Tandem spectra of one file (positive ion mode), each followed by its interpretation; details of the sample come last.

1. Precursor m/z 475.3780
strong (>30%): 149.0234 [C8H5O3+]
weak (<5%): 363.1723
Call: Ion C30H51O4+, likely [M+H]+ of C30H50O4; structure open. Confidence 0.95. Retention 3031 s.
Structure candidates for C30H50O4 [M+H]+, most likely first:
- Diundecyl phthalate, CCCCCCCCCCCOC(=O)c1ccccc1C(=O)OCCCCCCCCCCC 0.30
- bis(9-methyldecyl) benzene-1,2-dicarboxylate, CC(C)CCCCCCCCOC(=O)c1ccccc1C(=O)OCCCCCCCCC(C)C 0.11
- 2-docosoxycarbonylbenzoic acid, CCCCCCCCCCCCCCCCCCCCCCOC(=O)c1ccccc1C(=O)O 0.08
- 1-O-decyl 2-O-dodecyl benzene-1,2-dicarboxylate, CCCCCCCCCCCCOC(=O)c1ccccc1C(=O)OCCCCCCCCCC 0.05
- diundecan-2-yl benzene-1,2-dicarboxylate, CCCCCCCCCC(C)OC(=O)c1ccccc1C(=O)OC(C)CCCCCCCCC 0.04
- something else 0.42

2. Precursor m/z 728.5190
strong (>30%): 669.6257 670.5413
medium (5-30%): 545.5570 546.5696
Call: Composition C38H76NNaO8P+; not identified further. A better scan would help confirm this. Retention 3096 s.

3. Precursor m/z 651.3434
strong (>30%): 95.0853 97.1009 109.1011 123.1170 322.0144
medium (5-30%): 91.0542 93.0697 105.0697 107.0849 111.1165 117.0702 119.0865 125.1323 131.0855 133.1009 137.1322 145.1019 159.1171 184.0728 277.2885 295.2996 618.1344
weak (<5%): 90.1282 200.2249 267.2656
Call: By mass alone: 159.1171 C12H15+, 145.1019 C11H13+, 137.1322 C10H17+, 133.1009 C10H13+, 131.0855 C10H11+, 125.1323 C9H17+, 123.1170 C9H15+, 117.0702 C9H9+, 111.1165 C8H15+, 109.1011 C8H13+, 107.0849 C8H11+, 105.0697 C8H9+, 97.1009 C7H13+, 95.0853 C7H11+, 93.0697 C7H9+, 91.0542 C7H7+. Often a marker: 91.0542 (benzyl or tropylium); isomers are possible. No confident formula. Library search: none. Retention 3099 s.

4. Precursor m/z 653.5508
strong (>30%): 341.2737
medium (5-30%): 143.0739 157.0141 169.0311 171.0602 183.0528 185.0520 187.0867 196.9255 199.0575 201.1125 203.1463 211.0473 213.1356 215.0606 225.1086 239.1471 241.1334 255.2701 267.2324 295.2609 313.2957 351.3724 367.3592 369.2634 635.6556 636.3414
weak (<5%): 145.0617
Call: Composition C43H73O4+; not identified further. A better scan would help confirm this. Some main peaks are unassigned, so the spectrum may be mixed. Retention 3102 s.

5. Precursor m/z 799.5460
strong (>30%): 339.2897 [C21H39O3+] 341.3054 [C21H41O3+] 459.2490 461.2645
medium (5-30%): 120.9662 184.0737 195.0032 [C3H9NaO6P+] 433.2333 441.2384 [C21H39NaO6P+] 443.2538 [C21H41NaO6P+]
weak (<5%): 487.2800
Call: Tentative composition C42H81NaO10P+. Retention 3102 s.

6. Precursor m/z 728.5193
strong (>30%): 146.9819 [C2H5NaO4P+] 523.4724 [C33H63O4+] 545.4547
medium (5-30%): 669.4476 [C35H67NaO8P+ (loss of C3H9N)] 728.5206 [precursor]
Call: Ion C38H76NNaO8P+, likely [M+Na]+ of C38H76NO8P; structure open. Likely class: Glycerophospholipids. Confidence 0.90. Retention 3110 s.

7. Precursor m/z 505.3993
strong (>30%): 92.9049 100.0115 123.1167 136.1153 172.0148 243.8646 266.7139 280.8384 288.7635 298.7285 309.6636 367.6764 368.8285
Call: Tentative composition C30H53N2O4+. A better scan would help confirm this. Retention 3119 s.

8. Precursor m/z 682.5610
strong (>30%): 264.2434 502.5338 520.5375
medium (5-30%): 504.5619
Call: Likely inorganic or metal-containing ion. A better scan would help confirm this. Confidence 0.78. Retention 3133 s.

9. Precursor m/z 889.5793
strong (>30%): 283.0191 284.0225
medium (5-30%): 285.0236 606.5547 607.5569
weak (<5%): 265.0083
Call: Tentative composition C47H86O13P+. Another ion of the same compound would help confirm this. Retention 3157 s.

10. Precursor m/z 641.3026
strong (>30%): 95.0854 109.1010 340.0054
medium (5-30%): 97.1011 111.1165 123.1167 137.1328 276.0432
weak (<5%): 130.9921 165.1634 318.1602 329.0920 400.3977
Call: By mass alone: 137.1328 C10H17+, 123.1167 C9H15+, 111.1165 C8H15+, 109.1010 C8H13+, 97.1011 C7H13+, 95.0854 C7H11+. No confident formula. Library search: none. Retention 3172 s.

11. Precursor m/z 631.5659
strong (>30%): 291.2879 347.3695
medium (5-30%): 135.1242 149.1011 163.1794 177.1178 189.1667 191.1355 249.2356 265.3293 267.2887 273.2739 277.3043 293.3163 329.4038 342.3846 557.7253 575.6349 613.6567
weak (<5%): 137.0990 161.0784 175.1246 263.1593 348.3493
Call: Composition C41H75O4+; not identified further. A better scan would help confirm this. Retention 3190 s.

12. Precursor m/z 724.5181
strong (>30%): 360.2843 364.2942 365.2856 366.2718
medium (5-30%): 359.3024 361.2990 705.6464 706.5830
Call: Tentative composition C41H73NO7P+. What was isolated is the M+2 isotope of that ion. Retention 3196 s.

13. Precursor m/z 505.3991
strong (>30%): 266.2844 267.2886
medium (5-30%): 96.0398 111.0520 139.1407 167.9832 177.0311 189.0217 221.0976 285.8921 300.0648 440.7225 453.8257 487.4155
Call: Tentative composition C30H53N2O4+. A better scan would help confirm this. Retention 3236 s.

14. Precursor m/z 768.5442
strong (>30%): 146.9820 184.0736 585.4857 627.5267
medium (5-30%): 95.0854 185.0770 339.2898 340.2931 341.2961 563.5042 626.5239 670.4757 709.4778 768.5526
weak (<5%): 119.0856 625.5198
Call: Tentative composition C43H77NO8P+. What was isolated is the M+2 isotope of that ion. Confidence 0.90. Retention 3240 s.

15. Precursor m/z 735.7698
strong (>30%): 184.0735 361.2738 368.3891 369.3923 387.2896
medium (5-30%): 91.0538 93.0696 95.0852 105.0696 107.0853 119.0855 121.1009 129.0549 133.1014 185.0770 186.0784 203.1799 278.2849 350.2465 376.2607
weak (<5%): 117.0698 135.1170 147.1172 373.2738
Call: The ion at 368.3891 would be the monomer if this is a proton-bound dimer. By mass alone: 133.1014 C10H13+, 129.0549 C6H9O3+, 121.1009 C9H13+, 119.0855 C9H11+, 107.0853 C8H11+, 105.0696 C8H9+, 95.0852 C7H11+, 93.0696 C7H9+, 91.0538 C7H7+. No confident formula. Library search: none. Retention 3255 s.

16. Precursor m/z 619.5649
strong (>30%): 95.0853 [C7H11+] 97.1010 [C7H13+] 109.1010 [C8H13+] 121.1011 [C9H13+] 135.1169 [C10H15+]
medium (5-30%): 93.0696 [C7H9+] 107.0854 [C8H11+] 111.1167 [C8H15+] 123.1167 [C9H15+] 137.1325 [C10H17+] 149.1326 [C11H17+] 279.2682 [C19H35O+] 619.5655 [precursor]
weak (<5%): 151.1485 [C11H19+] 163.1480 [C12H19+] 165.1646 [C12H21+]
Call: Ion C40H75O4+, likely [M+H-H2O]+ of C40H76O5; structure open. Confidence 0.88. Retention 3262 s.

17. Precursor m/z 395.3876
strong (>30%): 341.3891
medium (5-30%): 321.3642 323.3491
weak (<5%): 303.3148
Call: Tentative composition C26H51O2+. A better scan would help confirm this. Some main peaks are unassigned, so the spectrum may be mixed. Retention 3270 s.

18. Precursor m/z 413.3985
strong (>30%): 97.0646 [C6H9O+] 109.0647 [C7H9O+] 301.1413 395.3680
medium (5-30%): 95.0853 [C7H11+] 97.1011 [C7H13+] 109.1010 [C8H13+] 111.1169 [C8H15+] 123.0805 [C8H11O+] 123.1167 [C9H15+] 147.1190 189.0162 255.2107 302.1448 394.4377
weak (<5%): 111.0448 121.1022 [C9H13+] 135.1167 [C10H15+] 137.1337 149.1322 [C11H17+] 163.1126
Call: Ion C26H53O3+, likely [M+H]+ of C26H52O3; structure open. Confidence 0.78. Retention 3273 s.

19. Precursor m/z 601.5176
strong (>30%): 93.0696 [C7H9+] 95.0853 [C7H11+] 109.1010 [C8H13+] 121.1011 [C9H13+] 135.1169 [C10H15+]
medium (5-30%): 91.0537 [C7H7+] 97.0649 [C6H9O+] 97.1009 [C7H13+] 105.0697 [C8H9+] 107.0854 [C8H11+] 111.1165 [C8H15+] 119.0855 [C9H11+] 123.1168 [C9H15+] 133.1012 [C10H13+] 137.1324 [C10H17+] 147.1170 [C11H15+] 149.1326 [C11H17+] 151.1481 [C11H19+] 153.1274 [C10H17O+] 161.1326 [C12H17+] 163.1478 [C12H19+] 175.1484 [C13H19+] 263.2368 [C18H31O+] 265.2520 [C18H33O+] 601.5175 [precursor]
weak (<5%): 247.2428 [C18H31+]
Call: Ion C39H69O4+, likely [M+H-H2O]+ of C39H70O5; structure open. Confidence 0.82. Retention 3275 s.

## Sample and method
Sample origin: Homo sapiens
Instrument: LTQ Orbitrap Velos
Method: lipidomics, positive mode
Treatment: MERS-CoV delta16 mutant infection
Material: Calu-3 2B4 cells
Time: 18 hours
Study: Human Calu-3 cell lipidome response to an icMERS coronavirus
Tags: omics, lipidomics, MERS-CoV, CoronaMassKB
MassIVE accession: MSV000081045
